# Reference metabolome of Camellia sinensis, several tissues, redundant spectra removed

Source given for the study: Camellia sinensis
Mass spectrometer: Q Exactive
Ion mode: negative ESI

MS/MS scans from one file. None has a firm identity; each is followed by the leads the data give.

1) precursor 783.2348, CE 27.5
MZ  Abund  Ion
463.0878  1.00  C21H19O12-
300.0273  0.73  C15H8O7-•
271.0245  0.32
96.9600  0.32
301.0341  0.30
255.0295  0.15
464.0912  0.12
319.1392  0.09
151.0036  0.08
243.0296  0.05  C13H7O5-
ID: Tentative composition C35H43O20-.

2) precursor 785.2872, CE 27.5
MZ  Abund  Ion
537.2336  1.00  C27H37O11-
327.1447  0.90  C16H23O7-
59.0138  0.58  C2H3O2-
181.0869  0.42  C10H13O3-
166.0634  0.30  C9H10O3-•
538.2379  0.18
71.0138  0.16  C3H3O2-
85.0295  0.16  C4H5O2-
331.1762  0.14  C16H27O7-
349.1869  0.13  C16H29O8-
ID: Tentative composition C36H49O19-.

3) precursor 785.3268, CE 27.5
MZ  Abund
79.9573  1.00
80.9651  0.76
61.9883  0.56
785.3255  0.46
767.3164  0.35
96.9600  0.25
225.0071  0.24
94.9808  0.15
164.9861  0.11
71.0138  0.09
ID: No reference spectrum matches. No formula scored well. Mass differences fit H2O to 767.3164. Low-mass fragments fit 71.0138 C3H3O2-.
